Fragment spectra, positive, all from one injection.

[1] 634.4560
133.0868:999 [C6H13O3+]
291.2337:677 [C19H31O2+]
247.2072:416 [C17H27O+]
177.1133:256 [C8H17O4+]
165.0921:225 [C10H13O2+]
121.0656:181 [C8H9O+]
147.0812:113 [C10H11O+]
209.1185:109 [C12H17O3+]
149.0971:67 [C10H13O+]
131.0711:55 [C6H11O3+]
273.2230:54 [C19H29O+]
163.1125:42 [C11H15O+]
335.2596:41 [C21H35O3+]
191.1083:41 [C12H15O2+]
221.1395:39
193.1241:31
175.0977:29
289.2547:27
491.2870:26
617.4276:26
135.0813:26
211.1346:22
Assignment: Tentatively Nonoxynol-9, CCCCCCCCCc1ccc(OCCOCCOCCOCCOCCOCCOCCOCCOCCO)cc1 (C33H60O10, [M+NH4]+). Likely class: Phenol ethers. Observed at 393 s.
Candidates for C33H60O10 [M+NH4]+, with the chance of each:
0.52 Nonoxynol-9, CCCCCCCCCc1ccc(OCCOCCOCCOCCOCCOCCOCCOCCOCCO)cc1
0.07 CCC(C)CCC(CC)c1ccc(OCCOCCOCCOCCOCCOCCOCCOCCOCCO)cc1
0.06 CCC(C)CC(C)(CC)c1ccc(OCCOCCOCCOCCOCCOCCOCCOCCOCCO)cc1
0.05 CCCCCCC(C)(C)c1ccc(OCCOCCOCCOCCOCCOCCOCCOCCOCCO)cc1
0.30 something else

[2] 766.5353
133.0868:999 [C6H13O3+]
291.2336:787 [C19H31O2+]
247.2070:548 [C17H27O+]
177.1131:265 [C8H17O4+]
147.0813:182 [C10H11O+]
165.0922:180 [C10H13O2+]
121.0657:123 [C8H9O+]
273.2226:109 [C19H29O+]
149.0975:98 [C10H13O+]
131.0713:97 [C6H11O3+]
191.1083:56 [C12H15O2+]
193.1241:53 [C12H17O2+]
209.1194:50
163.1131:48 [C11H15O+]
175.0974:48 [C8H15O4+]
335.2610:45 [C21H35O3+]
135.0814:42 [C9H11O+]
710.9012:39
268.2503:34
175.1131:30
514.2446:28
298.8211:26
685.9381:25
472.3331:25
348.3922:25
518.0373:25
261.2221:24
392.1937:24
293.2526:24
245.1922:24
382.2208:24
315.7640:23
108.0429:23
448.8252:23
221.1382:22
466.5307:22
Assignment: [M+NH4]+ of C39H72O13; a weak lead is CCCCCCCCCc1ccc(OCCOCCOCCOCCOCCOCCOCCOCCOCCOCCOCCOCCO)cc1 or something close to it. Likely class: Phenol ethers. Observed at 394 s.
Candidates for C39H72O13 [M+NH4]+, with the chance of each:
0.36 CCCCCCCCCc1ccc(OCCOCCOCCOCCOCCOCCOCCOCCOCCOCCOCCOCCO)cc1
0.04 CCC(C)CCC(CC)c1ccc(OCCOCCOCCOCCOCCOCCOCCOCCOCCOCCOCCOCCO)cc1
0.03 CCCCCCC(C)(C)c1ccc(OCCOCCOCCOCCOCCOCCOCCOCCOCCOCCOCCOCCO)cc1
0.57 something else

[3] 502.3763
133.0868:999
291.2339:774
502.3836:716
165.0921:647 [C10H13O2+]
359.2087:515 [C18H31O7+]
121.0656:406 [C8H9O+]
247.2073:372 [C17H27O+]
209.1186:291 [C12H17O3+]
177.1133:287
271.1556:93 [C14H23O5+]
485.3504:87 [C27H49O7+ loss of NH3]
147.0815:86 [C10H11O+]
361.2750:82
315.1821:78 [C16H27O6+]
335.2594:61
149.0969:38
163.1128:34
191.1081:32
273.2232:28
193.1239:27
227.1289:26
131.0709:23
135.0820:22
120.9670:21
167.1079:20
203.1809:20
221.1394:20
Assignment: [M+NH4]+ of C27H48O7; a weak lead is CCCCCCCCCc1ccc(OCCOCCOCCOCCOCCOCCO)cc1 or something close to it. Likely class: Benzene and substituted derivatives. Observed at 409 s.
Candidates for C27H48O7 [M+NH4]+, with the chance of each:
0.37 CCCCCCCCCc1ccc(OCCOCCOCCOCCOCCOCCO)cc1
0.29 CCCCCCC(C)(C)c1ccc(OCCOCCOCCOCCOCCOCCO)cc1
0.04 CCC(C)CCC(CC)c1ccc(OCCOCCOCCOCCOCCOCCO)cc1
0.30 something else

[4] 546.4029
133.0867:999
291.2337:718 [C19H31O2+]
247.2072:447 [C17H27O+]
165.0920:414 [C10H13O2+]
121.0655:291 [C8H9O+]
177.1133:281
209.1185:210 [C12H17O3+]
403.2351:153 [C20H35O8+]
147.0814:97 [C10H11O+]
335.2603:62
149.0970:50 [C10H13O+]
273.2229:47 [C19H29O+]
529.3767:44 [C29H53O8+ loss of NH3]
191.1079:44 [C12H15O2+]
315.1819:44 [C16H27O6+]
359.2086:40
131.0709:33
221.1388:31
546.4078:31 [C29H56NO8+ precursor]
163.1129:30
193.1234:27
271.1557:22
167.1077:21
211.1345:20
Assignment: [M+NH4]+ of C29H52O8; a weak lead is CCCCCCCCCc1ccc(OCCOCCOCCOCCOCCOCCOCCO)cc1 or something close to it. Observed at 411 s.
Candidates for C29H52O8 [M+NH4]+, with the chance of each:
0.21 CCCCCCCCCc1ccc(OCCOCCOCCOCCOCCOCCOCCO)cc1
0.17 CCCCCCC(C)(C)c1ccc(OCCOCCOCCOCCOCCOCCOCCO)cc1
0.62 something else

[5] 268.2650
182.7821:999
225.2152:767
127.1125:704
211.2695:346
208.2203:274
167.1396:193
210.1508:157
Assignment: Best ion formula, uncertain: C17H34NO+. A better scan would help confirm this. Some main peaks are unassigned, so the spectrum may be mixed. Observed at 411 s.

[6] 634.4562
133.0868:999 [C6H13O3+]
291.2337:703 [C19H31O2+]
247.2073:576 [C17H27O+]
165.0920:304 [C10H13O2+]
121.0655:262 [C8H9O+]
177.1133:214 [C8H17O4+]
147.0813:155 [C10H11O+]
209.1183:119 [C12H17O3+]
149.0973:84 [C10H13O+]
273.2230:63 [C19H29O+]
191.1081:57 [C12H15O2+]
135.0817:53 [C9H11O+]
193.1232:52 [C12H17O2+]
289.2552:47 [C20H33O+]
163.1127:42 [C11H15O+]
131.0710:41 [C6H11O3+]
335.2599:40
167.1081:35
175.0978:30
117.0916:26
221.1390:25
245.1909:24
211.1349:22
Assignment: Tentatively Nonoxynol-9, CCCCCCCCCc1ccc(OCCOCCOCCOCCOCCOCCOCCOCCOCCO)cc1 (C33H60O10, [M+NH4]+). Likely class: Phenol ethers. Observed at 413 s.
Candidates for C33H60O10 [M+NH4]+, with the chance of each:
0.52 Nonoxynol-9, CCCCCCCCCc1ccc(OCCOCCOCCOCCOCCOCCOCCOCCOCCO)cc1
0.07 CCC(C)CCC(CC)c1ccc(OCCOCCOCCOCCOCCOCCOCCOCCOCCO)cc1
0.06 CCC(C)CC(C)(CC)c1ccc(OCCOCCOCCOCCOCCOCCOCCOCCOCCO)cc1
0.05 CCCCCCC(C)(C)c1ccc(OCCOCCOCCOCCOCCOCCOCCOCCOCCO)cc1
0.30 something else

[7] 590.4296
133.0866:999
291.2334:759 [C19H31O2+]
247.2069:466 [C17H27O+]
165.0918:341 [C10H13O2+]
177.1131:270
121.0654:239 [C8H9O+]
209.1183:149 [C12H17O3+]
147.0814:108 [C10H11O+]
335.2595:64
273.2224:64 [C19H29O+]
149.0971:62 [C10H13O+]
447.2596:53
131.0709:52 [C6H11O3+]
191.1072:47 [C12H15O2+]
221.1389:37
193.1230:33
163.1133:32
135.0813:30
167.1073:27
255.1603:27
573.4009:26
235.1342:25
289.2533:25
211.1338:24
175.0974:23
245.1912:21
Assignment: [M+NH4]+ of C31H56O9; a weak lead is CCCCCCCCCc1ccc(OCCOCCOCCOCCOCCOCCOCCOCCO)cc1 or something close to it. Observed at 415 s.
Candidates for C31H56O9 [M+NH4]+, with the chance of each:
0.32 CCCCCCCCCc1ccc(OCCOCCOCCOCCOCCOCCOCCOCCO)cc1
0.06 CCCCCCC(C)(C)c1ccc(OCCOCCOCCOCCOCCOCCOCCOCCO)cc1
0.04 CCC(C)CCC(CC)c1ccc(OCCOCCOCCOCCOCCOCCOCCOCCO)cc1
0.04 CCCCC(CCCC)c1ccc(OCCOCCOCCOCCOCCOCCOCCOCCO)cc1
0.03 CCCCCC(C)(CC)c1ccc(OCCOCCOCCOCCOCCOCCOCCOCCO)cc1
0.51 something else

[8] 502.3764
133.0866:999
291.2335:707
165.0919:659 [C10H13O2+]
359.2082:440 [C18H31O7+]
247.2070:416 [C17H27O+]
121.0654:412 [C8H9O+]
177.1132:286
209.1183:270 [C12H17O3+]
147.0813:101 [C10H11O+]
485.3492:83 [C27H49O7+ loss of NH3]
271.1554:79 [C14H23O5+]
315.1819:75 [C16H27O6+]
335.2594:42
149.0969:38
191.1077:32
273.2232:32
163.1126:31
253.1445:28
167.1074:26
221.1385:24
131.0708:22
227.1290:21
Assignment: [M+NH4]+ of C27H48O7; a weak lead is CCCCCCCCCc1ccc(OCCOCCOCCOCCOCCOCCO)cc1 or something close to it. Likely class: Benzene and substituted derivatives. Observed at 417 s.
Candidates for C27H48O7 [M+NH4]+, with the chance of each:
0.37 CCCCCCCCCc1ccc(OCCOCCOCCOCCOCCOCCO)cc1
0.29 CCCCCCC(C)(C)c1ccc(OCCOCCOCCOCCOCCOCCO)cc1
0.04 CCC(C)CCC(CC)c1ccc(OCCOCCOCCOCCOCCOCCO)cc1
0.30 something else

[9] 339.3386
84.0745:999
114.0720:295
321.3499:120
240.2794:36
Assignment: Best ion formula, uncertain: C21H43N2O+. A better scan would help confirm this. Some main peaks are unassigned, so the spectrum may be mixed. Observed at 420 s.

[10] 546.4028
133.0867:999
291.2335:632 [C19H31O2+]
165.0919:439 [C10H13O2+]
247.2070:419 [C17H27O+]
121.0654:313 [C8H9O+]
177.1131:238
209.1184:175 [C12H17O3+]
403.2346:137 [C20H35O8+]
147.0814:97 [C10H11O+]
149.0969:59 [C10H13O+]
335.2604:49
184.0745:47
273.2226:45 [C19H29O+]
315.1815:44 [C16H27O6+]
135.0812:43 [C9H11O+]
163.1123:38
221.1383:37
191.1076:34
359.2074:33
529.3787:32
131.0713:31
193.1240:29
271.1550:23
167.1076:22
Assignment: [M+NH4]+ of C29H52O8; a weak lead is CCCCCCCCCc1ccc(OCCOCCOCCOCCOCCOCCOCCO)cc1 or something close to it. Observed at 421 s.
Candidates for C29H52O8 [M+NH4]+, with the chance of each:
0.21 CCCCCCCCCc1ccc(OCCOCCOCCOCCOCCOCCOCCO)cc1
0.17 CCCCCCC(C)(C)c1ccc(OCCOCCOCCOCCOCCOCCOCCO)cc1
0.62 something else

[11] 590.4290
133.0867:999
291.2335:779 [C19H31O2+]
247.2070:480 [C17H27O+]
165.0919:318 [C10H13O2+]
121.0653:269 [C8H9O+]
177.1132:253
209.1189:126 [C12H17O3+]
147.0814:112 [C10H11O+]
163.1130:62 [C11H15O+]
273.2225:58 [C19H29O+]
149.0970:57 [C10H13O+]
447.2614:53 [C22H39O9+]
135.0814:50 [C9H11O+]
131.0712:49 [C6H11O3+]
175.0971:46 [C8H15O4+]
221.1388:35
289.2549:33
573.4021:32
193.1232:30
167.1092:25
335.2615:22
480.5376:22
568.5689:21
Assignment: [M+NH4]+ of C31H56O9; a weak lead is CCCCCCCCCc1ccc(OCCOCCOCCOCCOCCOCCOCCOCCO)cc1 or something close to it. Observed at 425 s.
Candidates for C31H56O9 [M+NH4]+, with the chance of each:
0.32 CCCCCCCCCc1ccc(OCCOCCOCCOCCOCCOCCOCCOCCO)cc1
0.06 CCCCCCC(C)(C)c1ccc(OCCOCCOCCOCCOCCOCCOCCOCCO)cc1
0.04 CCC(C)CCC(CC)c1ccc(OCCOCCOCCOCCOCCOCCOCCOCCO)cc1
0.04 CCCCC(CCCC)c1ccc(OCCOCCOCCOCCOCCOCCOCCOCCO)cc1
0.03 CCCCCC(C)(CC)c1ccc(OCCOCCOCCOCCOCCOCCOCCOCCO)cc1
0.51 something else

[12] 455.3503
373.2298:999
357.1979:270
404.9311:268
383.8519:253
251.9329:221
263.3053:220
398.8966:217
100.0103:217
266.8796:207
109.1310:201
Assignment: The ion is C25H47N2O5+. This ion alone may not settle the call. Observed at 428 s.

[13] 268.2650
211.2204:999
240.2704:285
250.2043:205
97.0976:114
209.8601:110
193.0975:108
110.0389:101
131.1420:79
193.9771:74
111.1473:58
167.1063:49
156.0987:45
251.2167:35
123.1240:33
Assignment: Best ion formula, uncertain: C17H34NO+. A better scan would help confirm this. Some main peaks are unassigned, so the spectrum may be mixed. Observed at 437 s.

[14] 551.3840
146.9826:999
492.3102:961 [C29H43NNaO4+ loss of C3H9N]
346.3350:500
551.3845:231 [C32H52N2NaO4+ precursor]
368.3166:47 [C20H43NNaO3+]
104.1075:35
Assignment: Best ion formula, uncertain: C32H52N2NaO4+. This ion alone may not settle the call. Observed at 457 s.

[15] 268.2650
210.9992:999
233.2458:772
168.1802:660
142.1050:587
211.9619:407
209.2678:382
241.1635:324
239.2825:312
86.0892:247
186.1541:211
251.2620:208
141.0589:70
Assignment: Best ion formula, uncertain: C17H34NO+. A better scan would help confirm this. Some main peaks are unassigned, so the spectrum may be mixed. Observed at 458 s.

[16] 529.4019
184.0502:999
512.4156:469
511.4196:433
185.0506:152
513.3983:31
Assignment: Best ion formula, uncertain: C32H53N2O4+. A better scan would help confirm this. Some main peaks are unassigned, so the spectrum may be mixed. Observed at 465 s.

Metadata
Source: Homo sapiens
Instrument: LTQ Orbitrap Velos
This injection: strain: HEK293T; treatment: viral protein orf9b plasmid; material: cells; time: 48 h
Study: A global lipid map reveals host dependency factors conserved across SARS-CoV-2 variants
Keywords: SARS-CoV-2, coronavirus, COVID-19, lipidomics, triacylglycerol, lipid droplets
